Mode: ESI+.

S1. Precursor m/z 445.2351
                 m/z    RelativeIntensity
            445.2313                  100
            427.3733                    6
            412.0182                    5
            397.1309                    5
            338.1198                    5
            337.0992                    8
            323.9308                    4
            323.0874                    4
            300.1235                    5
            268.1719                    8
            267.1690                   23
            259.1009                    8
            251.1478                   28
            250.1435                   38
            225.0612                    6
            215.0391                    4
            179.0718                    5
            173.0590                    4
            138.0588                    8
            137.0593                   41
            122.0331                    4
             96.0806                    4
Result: Best ion formula, uncertain: C24H33N2O6+. (p = 0.59). Eluted at 185 s.
Candidates for C24H32N2O6 [M+H]+, with the chance of each: 0.38 JBIR-94, COc1cc(CCC(=O)NCCCCNC(=O)CCc2ccc(O)c(OC)c2)ccc1O | 0.62 other

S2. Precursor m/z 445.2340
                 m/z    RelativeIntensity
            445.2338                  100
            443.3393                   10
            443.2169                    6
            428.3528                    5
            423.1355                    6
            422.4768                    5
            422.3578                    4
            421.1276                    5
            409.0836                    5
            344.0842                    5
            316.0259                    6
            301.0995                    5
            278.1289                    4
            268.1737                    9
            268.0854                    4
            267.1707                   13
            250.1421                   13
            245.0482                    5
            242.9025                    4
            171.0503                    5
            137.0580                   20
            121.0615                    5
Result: Fragment formulas: 268.1737 C11H26NO6+, 267.1707 C14H23N2O3+, 250.1421 C14H20NO3+, 121.0615 C3H9N2O3+. Best ion formula, uncertain: C24H33N2O6+. Eluted at 187 s.

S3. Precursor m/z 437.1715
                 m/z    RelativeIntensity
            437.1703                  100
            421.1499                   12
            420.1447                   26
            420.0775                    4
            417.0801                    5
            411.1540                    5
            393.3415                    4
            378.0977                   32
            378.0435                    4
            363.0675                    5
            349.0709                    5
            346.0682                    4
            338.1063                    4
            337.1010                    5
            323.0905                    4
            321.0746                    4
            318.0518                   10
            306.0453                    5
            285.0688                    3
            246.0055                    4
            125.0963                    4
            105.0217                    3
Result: Mass differences fit NH3 to 420.1447, C3H9N to 378.0977. Best ion formula, uncertain: C24H25N2O6+. This scan alone may not settle the call. (p = 0.68). Eluted at 189 s.

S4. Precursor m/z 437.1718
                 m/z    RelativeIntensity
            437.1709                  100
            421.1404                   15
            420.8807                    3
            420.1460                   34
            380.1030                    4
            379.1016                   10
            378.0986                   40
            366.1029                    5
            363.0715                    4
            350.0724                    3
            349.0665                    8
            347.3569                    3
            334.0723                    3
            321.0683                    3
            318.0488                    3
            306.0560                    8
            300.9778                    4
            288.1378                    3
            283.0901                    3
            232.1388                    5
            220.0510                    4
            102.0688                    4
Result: Mass differences fit NH3 to 420.1460, C3H9N to 378.0986. Best ion formula, uncertain: C24H25N2O6+. This scan alone may not settle the call. (p = 0.75). Eluted at 190 s.

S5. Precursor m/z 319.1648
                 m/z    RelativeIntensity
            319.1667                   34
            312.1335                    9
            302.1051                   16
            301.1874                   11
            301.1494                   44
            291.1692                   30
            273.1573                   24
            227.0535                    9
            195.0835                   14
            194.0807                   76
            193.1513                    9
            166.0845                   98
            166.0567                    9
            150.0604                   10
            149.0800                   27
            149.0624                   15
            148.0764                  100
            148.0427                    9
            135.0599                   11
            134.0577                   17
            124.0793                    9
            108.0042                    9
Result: Mass differences fit CO to 291.1692. Best ion formula, uncertain: C17H23N2O4+. This scan alone may not settle the call. Eluted at 198 s.

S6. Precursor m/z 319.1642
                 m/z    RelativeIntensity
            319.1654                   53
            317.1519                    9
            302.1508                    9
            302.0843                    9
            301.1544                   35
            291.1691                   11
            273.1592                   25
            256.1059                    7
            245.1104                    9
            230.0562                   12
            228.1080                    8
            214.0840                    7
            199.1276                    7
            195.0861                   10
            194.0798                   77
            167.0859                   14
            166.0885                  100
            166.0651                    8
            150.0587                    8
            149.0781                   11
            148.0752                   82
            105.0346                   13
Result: Mass differences fit H2O to 301.1544, CO to 291.1691, CH2O2 to 273.1592. Assigned ions: 194.0798 C10H12NO3+, 148.0752 C9H10NO+. Likely formula C17H22N2O4 ([M+H]+, ion C17H23N2O4+). (p = 0.90). Eluted at 198 s.

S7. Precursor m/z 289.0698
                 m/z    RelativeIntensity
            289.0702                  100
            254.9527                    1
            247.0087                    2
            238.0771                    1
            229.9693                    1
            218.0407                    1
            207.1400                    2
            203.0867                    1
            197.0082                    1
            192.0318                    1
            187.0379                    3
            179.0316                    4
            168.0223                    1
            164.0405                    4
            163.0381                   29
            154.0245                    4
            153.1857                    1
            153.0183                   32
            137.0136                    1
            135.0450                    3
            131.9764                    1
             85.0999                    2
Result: Likely formula C15H12O6 ([M+H]+, ion C15H13O6+). This scan alone may not settle the call. (p = 0.80). Eluted at 201 s.
Candidates for C15H12O6 [M+H]+, with the chance of each: 0.06 2',3,4,4',6'-pentahydroxychalcone, O=C(C=Cc1ccc(O)c(O)c1)c1c(O)cc(O)cc1O | 0.04 Okanin, O=C(C=Cc1ccc(O)c(O)c1)c1ccc(O)c(O)c1O | 0.90 other

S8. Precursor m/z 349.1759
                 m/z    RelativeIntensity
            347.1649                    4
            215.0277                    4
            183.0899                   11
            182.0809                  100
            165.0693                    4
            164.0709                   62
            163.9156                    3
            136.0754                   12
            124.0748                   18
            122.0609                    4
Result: Likely formula C18H24N2O5 ([M+H]+, ion C18H25N2O5+). This scan alone may not settle the call. (p = 0.71). Eluted at 201 s.

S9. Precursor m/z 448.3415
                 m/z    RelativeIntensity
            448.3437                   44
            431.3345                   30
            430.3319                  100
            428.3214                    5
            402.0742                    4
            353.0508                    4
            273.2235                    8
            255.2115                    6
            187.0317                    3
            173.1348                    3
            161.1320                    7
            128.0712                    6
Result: Mass differences fit H2O to 430.3319. Composition C27H46NO4+; not identified further. Class: Steroids and steroid derivatives. This scan alone may not settle the call. (p = 0.98). Eluted at 211 s.

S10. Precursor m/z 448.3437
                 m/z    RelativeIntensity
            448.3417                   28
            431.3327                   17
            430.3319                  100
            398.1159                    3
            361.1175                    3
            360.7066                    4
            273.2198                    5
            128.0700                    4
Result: Mass differences fit H2O to 430.3319. Composition C27H46NO4+; not identified further. Class: Steroids and steroid derivatives. This scan alone may not settle the call. (p = 0.98). Eluted at 212 s.

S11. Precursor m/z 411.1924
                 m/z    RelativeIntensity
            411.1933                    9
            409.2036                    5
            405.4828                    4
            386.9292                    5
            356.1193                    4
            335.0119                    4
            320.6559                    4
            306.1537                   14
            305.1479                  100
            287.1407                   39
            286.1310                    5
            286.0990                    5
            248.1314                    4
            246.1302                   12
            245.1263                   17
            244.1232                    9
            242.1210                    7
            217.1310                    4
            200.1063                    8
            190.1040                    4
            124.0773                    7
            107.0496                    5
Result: [M+H]+ of C23H26N2O5; best candidate, uncertain: COc1cc(C=CC(=O)NCCCCNC(=O)C=Cc2ccc(O)cc2)ccc1O. This scan alone may not settle the call. (p = 0.53). Eluted at 219 s.
Candidates for C23H26N2O5 [M+H]+, with the chance of each: 0.53 COc1cc(C=CC(=O)NCCCCNC(=O)C=Cc2ccc(O)cc2)ccc1O | 0.03 Coumaroyl feruloylputrescine, COc1cc(C=CC(=O)N(CCCCN)C(=O)C=Cc2ccc(O)cc2)ccc1O | 0.44 other

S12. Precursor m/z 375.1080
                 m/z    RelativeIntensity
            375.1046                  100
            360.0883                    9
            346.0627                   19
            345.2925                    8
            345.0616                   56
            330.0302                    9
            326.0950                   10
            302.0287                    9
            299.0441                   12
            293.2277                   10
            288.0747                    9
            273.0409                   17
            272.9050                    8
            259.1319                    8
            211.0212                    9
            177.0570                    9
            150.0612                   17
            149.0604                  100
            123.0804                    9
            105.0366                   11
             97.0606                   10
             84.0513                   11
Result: Best ion formula, uncertain: C19H19O8+. This scan alone may not settle the call. (p = 0.70). Eluted at 225 s.

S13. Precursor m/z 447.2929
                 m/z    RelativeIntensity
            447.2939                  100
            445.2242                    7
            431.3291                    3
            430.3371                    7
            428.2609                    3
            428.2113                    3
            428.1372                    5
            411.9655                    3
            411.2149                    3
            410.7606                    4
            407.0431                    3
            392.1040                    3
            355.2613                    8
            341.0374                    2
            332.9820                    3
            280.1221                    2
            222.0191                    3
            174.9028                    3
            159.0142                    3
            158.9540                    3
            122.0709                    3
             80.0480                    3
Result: Best ion formula, uncertain: C21H44NaO8+. This ion alone may not settle the call. Eluted at 235 s.

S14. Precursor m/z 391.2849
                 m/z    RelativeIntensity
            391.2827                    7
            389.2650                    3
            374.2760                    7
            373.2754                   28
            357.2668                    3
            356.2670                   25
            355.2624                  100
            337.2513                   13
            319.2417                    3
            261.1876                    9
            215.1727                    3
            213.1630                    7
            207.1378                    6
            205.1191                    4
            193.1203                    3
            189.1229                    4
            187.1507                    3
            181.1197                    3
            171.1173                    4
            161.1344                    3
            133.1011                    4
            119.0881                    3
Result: Mass differences fit H2O to 373.2754, 2 H2O to 355.2624, 3 H2O to 337.2513. Fragments: 373.2754 C24H37O3+, 355.2624 C24H35O2+, 337.2513 C24H33O+, 213.1630 C16H21+. Likely cholic acid, CC(CCC(=O)O)C1CCC2C3C(O)CC4CC(O)CCC4(C)C3CC(O)C12C or a close isomer (C24H40O5, [M+H-H2O]+). (p = 0.75). Eluted at 235 s.
Candidates, with the chance of each: 0.36 cholic acid, CC(CCC(=O)O)C1CCC2C3C(O)CC4CC(O)CCC4(C)C3CC(O)C12C as [M+H-H2O]+ | 0.04 CC(CCC(=O)O)C1CCC2C3CCC4CC(O)CCC4(C)C34OC4CC12C as [M+H]+ | 0.04 3beta-Hydroxy-11-oxo-5beta-cholan-24-oic Acid, CC(CCC(=O)O)C1CCC2C3CCC4CC(O)CCC4(C)C3C(=O)CC12C as [M+H]+ | 0.04 CC(CCC(=O)O)C1CCC2C3C(O)CC4CC(O)CCC4(C)C3C(O)CC12C as [M+H-H2O]+ | 0.04 3alpha,12alpha,15alpha-Trihydroxy-5beta-cholan-24-oic Acid, CC(CCC(=O)O)C1CC(O)C2C3CCC4CC(O)CCC4(C)C3CC(O)C12C as [M+H-H2O]+ | 0.48 other

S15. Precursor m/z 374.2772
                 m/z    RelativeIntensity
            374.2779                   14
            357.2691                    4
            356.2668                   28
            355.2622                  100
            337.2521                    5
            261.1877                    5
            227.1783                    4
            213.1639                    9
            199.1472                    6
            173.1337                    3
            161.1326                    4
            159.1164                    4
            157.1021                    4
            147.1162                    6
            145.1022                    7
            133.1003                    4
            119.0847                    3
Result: Low-mass fragments fit 145.1022 C11H13+. Formula candidates: C20H37N3NaO2+ (79% of fragment height). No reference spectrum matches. Eluted at 236 s.

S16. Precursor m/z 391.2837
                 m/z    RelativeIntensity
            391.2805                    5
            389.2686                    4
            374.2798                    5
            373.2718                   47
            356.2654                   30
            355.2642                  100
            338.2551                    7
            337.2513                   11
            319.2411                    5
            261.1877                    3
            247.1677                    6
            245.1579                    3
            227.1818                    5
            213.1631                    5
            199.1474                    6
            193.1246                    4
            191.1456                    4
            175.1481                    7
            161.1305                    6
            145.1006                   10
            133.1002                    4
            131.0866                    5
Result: Mass differences fit H2O to 373.2718, 2 H2O to 355.2642, 3 H2O to 337.2513. Peaks explained: 373.2718 C24H37O3+, 355.2642 C24H35O2+, 337.2513 C24H33O+, 199.1474 C15H19+, 175.1481 C13H19+, 145.1006 C11H13+. Likely cholic acid, CC(CCC(=O)O)C1CCC2C3C(O)CC4CC(O)CCC4(C)C3CC(O)C12C or a close isomer (C24H40O5, [M+H-H2O]+). Class: Steroids and steroid derivatives. (p = 0.75). Eluted at 236 s.
Candidates, with the chance of each: 0.36 cholic acid, CC(CCC(=O)O)C1CCC2C3C(O)CC4CC(O)CCC4(C)C3CC(O)C12C as [M+H-H2O]+ | 0.04 CC(CCC(=O)O)C1CCC2C3CCC4CC(O)CCC4(C)C34OC4CC12C as [M+H]+ | 0.04 3beta-Hydroxy-11-oxo-5beta-cholan-24-oic Acid, CC(CCC(=O)O)C1CCC2C3CCC4CC(O)CCC4(C)C3C(=O)CC12C as [M+H]+ | 0.04 CC(CCC(=O)O)C1CCC2C3C(O)CC4CC(O)CCC4(C)C3C(O)CC12C as [M+H-H2O]+ | 0.04 3alpha,12alpha,15alpha-Trihydroxy-5beta-cholan-24-oic Acid, CC(CCC(=O)O)C1CC(O)C2C3CCC4CC(O)CCC4(C)C3CC(O)C12C as [M+H-H2O]+ | 0.48 other

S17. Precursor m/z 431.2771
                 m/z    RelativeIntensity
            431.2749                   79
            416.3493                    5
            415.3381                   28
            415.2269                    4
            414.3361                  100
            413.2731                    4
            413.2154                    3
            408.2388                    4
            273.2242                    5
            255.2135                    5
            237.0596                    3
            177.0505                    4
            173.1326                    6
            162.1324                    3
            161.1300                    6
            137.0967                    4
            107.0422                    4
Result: Best ion formula, uncertain: C24H40NaO5+. This scan alone may not settle the call. Much of the strong signal is not assigned to this ion. Eluted at 236 s.

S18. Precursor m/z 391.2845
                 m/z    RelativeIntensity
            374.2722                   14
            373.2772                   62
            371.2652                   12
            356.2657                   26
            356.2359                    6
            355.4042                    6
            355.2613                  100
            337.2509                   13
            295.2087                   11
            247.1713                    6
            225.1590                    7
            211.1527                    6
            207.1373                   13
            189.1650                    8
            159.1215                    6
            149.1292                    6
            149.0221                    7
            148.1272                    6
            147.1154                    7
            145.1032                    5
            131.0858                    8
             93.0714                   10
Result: Mass differences fit 2 H2O to 355.2613, 3 H2O to 337.2509. Composition C24H39O4+; not identified further. This scan alone may not settle the call. Eluted at 237 s.

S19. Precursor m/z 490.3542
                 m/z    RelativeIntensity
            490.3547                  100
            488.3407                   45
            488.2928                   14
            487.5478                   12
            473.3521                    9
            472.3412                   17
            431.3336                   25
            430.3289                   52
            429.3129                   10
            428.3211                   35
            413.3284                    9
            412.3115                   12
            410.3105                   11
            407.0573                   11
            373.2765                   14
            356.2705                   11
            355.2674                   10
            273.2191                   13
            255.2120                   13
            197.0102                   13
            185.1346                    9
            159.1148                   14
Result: Mass differences fit H2O to 472.3412. Fragments: 472.3412 C29H46NO4+, 430.3289 C27H44NO3+. Best ion formula, uncertain: C29H48NO5+. Eluted at 240 s.

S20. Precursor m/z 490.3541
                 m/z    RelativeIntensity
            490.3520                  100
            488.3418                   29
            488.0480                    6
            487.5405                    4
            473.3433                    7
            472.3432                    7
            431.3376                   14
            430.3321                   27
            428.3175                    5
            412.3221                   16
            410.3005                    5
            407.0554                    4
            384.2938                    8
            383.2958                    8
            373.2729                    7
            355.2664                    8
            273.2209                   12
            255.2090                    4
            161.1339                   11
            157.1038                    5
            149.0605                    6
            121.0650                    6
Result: Mass differences fit H2O to 472.3432, C2H4O2 to 430.3321. Likely formula C29H47NO5 ([M+H]+, ion C29H48NO5+). Class: Steroids and steroid derivatives. This scan alone may not settle the call. (p = 0.79). Eluted at 241 s.
Candidates for C29H47NO5 [M+H]+, with the chance of each: 0.11 CC(=O)OC1CC(CO)CNC12OC1CC3C4CCC5CC(O)CCC5(C)C4CCC3(C)C1C2C (in silico) | 0.04 CC(=O)OC1CCC2(C)C(CCC3C2CCC2(C)C3CC3OC4(NCC(CO)CC4O)C(C)C32)C1 (in silico) | 0.85 other

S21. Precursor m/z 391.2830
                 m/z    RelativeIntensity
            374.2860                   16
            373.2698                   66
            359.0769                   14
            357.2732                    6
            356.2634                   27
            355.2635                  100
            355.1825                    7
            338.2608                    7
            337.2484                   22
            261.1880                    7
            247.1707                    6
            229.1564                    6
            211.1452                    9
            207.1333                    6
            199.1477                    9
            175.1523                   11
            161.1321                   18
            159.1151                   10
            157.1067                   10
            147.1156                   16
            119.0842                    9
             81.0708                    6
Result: Mass differences fit 2 H2O to 355.2635. Fragments: 355.2635 C24H35O2+, 161.1321 C12H17+. Composition C24H39O4+; not identified further. Eluted at 249 s.

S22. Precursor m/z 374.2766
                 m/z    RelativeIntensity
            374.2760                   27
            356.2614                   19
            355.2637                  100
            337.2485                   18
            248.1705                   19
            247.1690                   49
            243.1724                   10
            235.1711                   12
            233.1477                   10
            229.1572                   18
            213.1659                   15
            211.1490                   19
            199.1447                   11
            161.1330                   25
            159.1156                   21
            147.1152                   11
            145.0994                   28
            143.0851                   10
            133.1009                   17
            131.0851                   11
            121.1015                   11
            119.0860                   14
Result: Low-mass fragments fit 161.1330 C12H17+, 133.1009 C10H13+, 121.1015 C9H13+, 119.0860 C9H11+. No formula scored well. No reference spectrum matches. Eluted at 249 s.

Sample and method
Species: Homo sapiens
MS platform: impact
Clinical group: healthy
Extract: ethanol-water (9:1)
Time: day 24
Method: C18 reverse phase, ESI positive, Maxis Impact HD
Material: feces
Data set: Malawi Legume Study
Repository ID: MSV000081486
